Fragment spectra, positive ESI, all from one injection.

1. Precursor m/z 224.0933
m (5-20%): 58.0656 [C3H8N+]	73.0288 [C3H5O2+]	119.0492 [C8H7O+]	132.0655 [C5H10NO3+ (loss of C6H4O)]	136.0757 [C8H10NO+ (loss of C3H4O3)]	137.0459	150.0913 [C9H12NO+ (loss of C2H2O3)]	160.0762 [C10H10NO+ (loss of CH2O2 + H2O)]	166.0581	179.0002	206.0825 [C11H12NO3+ (loss of H2O)]
s (20-50%): 89.0599 [C4H9O2+]	93.0701 [C7H9+]	121.0649 [C8H9O+]	123.0441 [C7H7O2+]	147.0439 [C9H7O2+ (loss of C2H7NO2)]	149.0124	205.0158	224.0933 [precursor]
vs (50-100%): 74.0967	165.0547 [C9H9O3+ (loss of C2H5NO)]	178.0862 [C10H12NO2+ (loss of CH2O2)]
-> Tentative composition C11H14NO4+. A better scan would help confirm this. Estimated probability 0.73. Observed at 0.4 min.

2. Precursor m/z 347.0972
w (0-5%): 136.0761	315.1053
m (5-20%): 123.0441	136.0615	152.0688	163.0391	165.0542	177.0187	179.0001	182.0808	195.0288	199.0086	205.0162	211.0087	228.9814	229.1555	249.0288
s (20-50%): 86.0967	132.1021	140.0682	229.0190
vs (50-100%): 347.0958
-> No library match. No confident formula. By mass alone: 86.0967 C5H12N+. Commonly read as 86.0967 (leucine or isoleucine immonium), though other structures fit. Observed at 0.4 min.

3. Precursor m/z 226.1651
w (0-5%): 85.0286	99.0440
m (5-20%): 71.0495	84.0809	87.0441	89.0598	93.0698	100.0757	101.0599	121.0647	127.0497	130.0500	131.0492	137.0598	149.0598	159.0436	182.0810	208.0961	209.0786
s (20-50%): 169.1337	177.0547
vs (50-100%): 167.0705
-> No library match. No confident formula. Observed at 0.4 min.

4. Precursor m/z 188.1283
w (0-5%): 69.0702	113.9637	153.0911	160.1333 [C8H18NO2+ (loss of CO)]
m (5-20%): 73.0525	74.0603 [C3H8NO+]	86.0602 [C4H8NO+]	86.0966 [C5H12N+]	95.0492 [C6H7O+ (loss of C3H11NO2)]	110.0965 [C7H12N+ (loss of C2H6O3)]	143.1263	164.9846	171.0629	188.1282 [precursor]
vs (50-100%): 142.1227 [C8H16NO+ (loss of CH2O2)]
-> Likely formula C9H17NO3 ([M+H]+, ion C9H18NO3+). Class: Carboxylic acids and derivatives. Estimated probability 0.84. Observed at 0.5 min.

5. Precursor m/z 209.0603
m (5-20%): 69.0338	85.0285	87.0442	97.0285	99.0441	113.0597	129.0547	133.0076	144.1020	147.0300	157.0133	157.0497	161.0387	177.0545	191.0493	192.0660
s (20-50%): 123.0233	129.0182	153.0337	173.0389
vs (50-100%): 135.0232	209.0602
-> Reads as calcium adduct ion (CaC8H13N2O2+). Estimated probability 0.61. Observed at 0.4 min.

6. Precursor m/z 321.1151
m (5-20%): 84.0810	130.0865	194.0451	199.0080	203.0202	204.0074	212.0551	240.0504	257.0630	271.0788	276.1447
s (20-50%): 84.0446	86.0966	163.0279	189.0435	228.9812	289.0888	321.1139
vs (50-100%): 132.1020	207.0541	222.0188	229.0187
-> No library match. No confident formula. Neutral losses: CH4O to 289.0888. By mass alone: 86.0966 C5H12N+, 84.0810 C5H10N+, 84.0446 C4H6NO+. Commonly read as 86.0966 (leucine or isoleucine immonium), 84.0446 (glutamate or glutamine fragment), though other structures fit. Observed at 0.4 min.

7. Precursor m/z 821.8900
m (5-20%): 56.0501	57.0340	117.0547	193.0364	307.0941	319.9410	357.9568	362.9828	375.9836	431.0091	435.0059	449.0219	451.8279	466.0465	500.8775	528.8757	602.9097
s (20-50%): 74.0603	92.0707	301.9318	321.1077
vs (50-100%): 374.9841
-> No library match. No confident formula. By mass alone: 117.0547 C5H9O3+, 92.0707 C3H10NO2+, 74.0603 C3H8NO+, 57.0340 C3H5O+, 56.0501 C3H6N+. Observed at 0.5 min.

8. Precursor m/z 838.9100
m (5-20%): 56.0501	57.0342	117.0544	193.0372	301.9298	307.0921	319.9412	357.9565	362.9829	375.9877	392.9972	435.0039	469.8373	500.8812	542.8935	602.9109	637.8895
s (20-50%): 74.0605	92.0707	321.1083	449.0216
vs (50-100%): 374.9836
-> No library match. No confident formula. By mass alone: 117.0544 C5H9O3+, 92.0707 C3H10NO2+, 74.0605 C3H8NO+, 57.0342 C3H5O+, 56.0501 C3H6N+. Observed at 0.5 min.

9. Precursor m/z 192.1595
m (5-20%): 57.0340 [C3H5O+]	59.0496 [C3H7O+]	72.0811 [C4H10N+]	75.0443 [C3H7O2+]	86.0602 [C4H8NO+]	93.0547 [C3H9O3+ (loss of C6H13N)]	112.0281	114.0914 [C6H12NO+ (loss of C3H10O2)]	116.1070 [C6H14NO+ (loss of C3H8O2)]	128.1070 [C7H14NO+ (loss of C2H8O2)]	145.1055	146.0271	146.1176 [C7H16NO2+ (loss of C2H6O)]	148.9898	156.1385 [C9H18NO+ (loss of 2 H2O)]	174.1132	175.1525
s (20-50%): 98.0965 [C6H12N+ (loss of C3H10O3)]	98.9842	164.9846
vs (50-100%): 174.1490 [C9H20NO2+ (loss of H2O)]	192.1595 [precursor]
-> Likely formula C9H21NO3 ([M+H]+, ion C9H22NO3+). A better scan would help confirm this. Estimated probability 0.90. Observed at 0.3 min.
Structure candidates for C9H21NO3 [M+H]+, most likely first: 23% Triisopropanolamine, CC(O)CN(CC(C)O)CC(C)O; 77% none of these

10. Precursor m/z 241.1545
w (0-5%): 58.0656 [C3H8N+]	73.0287 [C3H5O2+]	84.0808 [C5H10N+]	85.0285 [C4H5O2+]	87.0441 [C4H7O2+]	97.0286 [C5H5O2+]	106.0370	111.0917 [C6H11N2+]	112.0393 [C5H6NO2+]	123.0442 [C7H7O2+]	126.0550 [C6H8NO2+]	128.1070 [C7H14NO+]	150.0551	164.0681	165.0546	178.0863 [C10H12NO2+ (loss of C2H9NO)]	187.0600	194.0811	222.0759	224.0910
m (5-20%): 196.0969 [C10H14NO3+ (loss of C2H7N)]
vs (50-100%): 241.1548 [precursor]
-> Tentative composition C12H21N2O3+. Estimated probability 0.65. Observed at 0.4 min.

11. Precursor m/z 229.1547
w (0-5%): 58.0656 [C3H8N+]	60.0812 [C3H10N+]	86.0601 [C4H8NO+]	100.0756 [C5H10NO+]	113.0347 [C4H5N2O2+]	114.0550 [C5H8NO2+]	124.0758 [C7H10NO+]	135.0233	142.9819	143.0898	154.9819	155.0294	170.0813 [C8H12NO3+ (loss of C3H9N)]	173.0388	182.1175 [C10H16NO2+ (loss of CH5NO)]	194.0811	199.0079	211.0079
m (5-20%): 70.0654 [C4H8N+]	142.0863 [C7H12NO2+ (loss of C4H9NO)]	209.0602
vs (50-100%): 229.1548 [precursor]
-> Tentative composition C11H21N2O3+. Estimated probability 0.66. Observed at 0.4 min.

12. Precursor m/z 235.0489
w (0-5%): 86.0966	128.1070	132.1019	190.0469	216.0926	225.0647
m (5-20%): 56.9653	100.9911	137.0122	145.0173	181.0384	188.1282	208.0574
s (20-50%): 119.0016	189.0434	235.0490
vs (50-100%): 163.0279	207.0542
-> Likely metal adduct ion. Estimated probability 0.90. Observed at 0.4 min.

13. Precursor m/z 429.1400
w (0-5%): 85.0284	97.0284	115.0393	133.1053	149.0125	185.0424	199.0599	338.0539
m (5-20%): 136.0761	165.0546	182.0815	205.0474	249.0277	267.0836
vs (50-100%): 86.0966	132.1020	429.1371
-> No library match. Tentative formulas, best first: C20H21N4O7+, score 0.13. By mass alone: 86.0966 C5H12N+. Commonly read as 86.0966 (leucine or isoleucine immonium), though other structures fit. Observed at 0.4 min.

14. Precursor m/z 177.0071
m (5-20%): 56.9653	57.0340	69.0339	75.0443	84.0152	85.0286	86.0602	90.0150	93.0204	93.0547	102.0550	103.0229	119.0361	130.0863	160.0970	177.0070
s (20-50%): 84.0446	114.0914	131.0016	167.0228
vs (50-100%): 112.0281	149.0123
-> Likely metal adduct ion. Estimated probability 0.70. Observed at 0.4 min.

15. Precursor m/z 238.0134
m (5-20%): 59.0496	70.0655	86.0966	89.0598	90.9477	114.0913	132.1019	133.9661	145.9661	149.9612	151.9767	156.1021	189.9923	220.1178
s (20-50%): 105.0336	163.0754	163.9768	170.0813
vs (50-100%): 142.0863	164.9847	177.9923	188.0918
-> Reads as iron adduct ion (FeC6H14O6+). A better scan would help confirm this. Estimated probability 0.86. Observed at 0.4 min.

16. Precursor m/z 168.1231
w (0-5%): 107.0703 [C4H11O3+ (*OCCOCCO)]	152.1000
m (5-20%): 90.0630	133.0859
s (20-50%): 151.0966 [C6H15O4+ (loss of NH3)]
vs (50-100%): 89.0598 [C4H9O2+ (*CCOCCO)]
-> [M+NH4]+ of C6H14O4, probably Triethylene glycol, OCCOCCOCCO. Class: Organooxygen compounds. Estimated probability 0.81. Observed at 0.4 min.
Structure candidates for C6H14O4 [M+NH4]+, most likely first: 81% Triethylene glycol, OCCOCCOCCO; 19% none of these

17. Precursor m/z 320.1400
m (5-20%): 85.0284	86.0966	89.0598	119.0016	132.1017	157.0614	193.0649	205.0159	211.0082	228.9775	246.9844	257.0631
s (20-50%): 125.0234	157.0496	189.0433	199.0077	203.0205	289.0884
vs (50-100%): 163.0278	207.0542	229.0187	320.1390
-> Tentative composition C16H19FN3O3+. Observed at 0.4 min.

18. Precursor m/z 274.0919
m (5-20%): 57.0340 [C3H5O+]	60.0449 [C2H6NO+]	85.0285 [C4H5O2+]	93.0548 [C3H9O3+]	103.0390 [C4H7O3+]	150.0554 [C8H8NO2+]	151.0389 [C8H7O3+]	166.0503 [C8H8NO3+]	179.0339 [C9H7O4+ (loss of C2H9NO3)]	182.0933	185.0394	196.0605 [C9H10NO4+ (loss of C2H6O3)]	200.0436	238.0709 [C11H12NO5+ (loss of 2 H2O)]
s (20-50%): 97.0285 [C5H5O2+]	112.0394 [C5H6NO2+]	130.0500 [C5H8NO3+]	167.0340 [C8H7O4+]	197.0447 [C9H9O5+ (loss of C2H7NO2)]	274.0912 [precursor]
vs (50-100%): 113.0710	121.0284 [C7H5O2+]
-> The ion is C11H16NO7+. Estimated probability 1.00. Observed at 0.3 min.

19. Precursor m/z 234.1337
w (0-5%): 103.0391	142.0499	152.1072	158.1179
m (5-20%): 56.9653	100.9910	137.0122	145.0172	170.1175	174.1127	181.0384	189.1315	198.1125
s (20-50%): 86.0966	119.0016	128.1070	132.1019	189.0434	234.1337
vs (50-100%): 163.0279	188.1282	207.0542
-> Tentative composition C10H20NO5+. A better scan would help confirm this. Much of the strong signal is not assigned to this ion. Observed at 0.4 min.

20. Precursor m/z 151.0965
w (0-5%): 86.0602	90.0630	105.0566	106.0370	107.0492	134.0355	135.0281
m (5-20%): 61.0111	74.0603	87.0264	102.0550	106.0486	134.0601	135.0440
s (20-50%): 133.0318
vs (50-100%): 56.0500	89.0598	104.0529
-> Tentatively Triethylene glycol, OCCOCCOCCO (C6H14O4, [M+H]+). Much of the strong signal is not assigned to this ion. Observed at 0.3 min.

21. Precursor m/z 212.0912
w (0-5%): 95.0492	106.0371	116.0706	167.0701	183.1130
m (5-20%): 70.0655 [C4H8N+]	89.0598 [C4H9O2+]	134.0601 [C8H8NO+ (loss of C2H6O3)]	150.0635	162.0550 [C9H8NO2+ (loss of CH6O2)]	194.0811 [C10H12NO3+ (loss of H2O)]
s (20-50%): 87.0442 [C4H7O2+]	126.0550 [C6H8NO2+ (loss of C4H6O2)]	212.0918 [precursor]
vs (50-100%): 105.0336 [C7H5O+]	149.0598 [C9H9O2+ (loss of CH5NO2)]
-> The ion is C10H14NO4+. A better scan would help confirm this. Estimated probability 0.97. Observed at 0.4 min.

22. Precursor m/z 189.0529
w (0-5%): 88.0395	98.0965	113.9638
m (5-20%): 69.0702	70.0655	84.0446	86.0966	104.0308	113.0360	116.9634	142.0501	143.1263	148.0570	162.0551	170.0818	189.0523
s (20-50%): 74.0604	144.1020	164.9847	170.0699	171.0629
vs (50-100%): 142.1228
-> Tentative composition C9H10NaO3+. Another ion of the same compound would help confirm this. Much of the strong signal is not assigned to this ion. Observed at 0.4 min.

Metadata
Source: Homo sapiens
Instrument: Q Exactive
Material: feces
Extract: ethanol-water (9:1)
Method: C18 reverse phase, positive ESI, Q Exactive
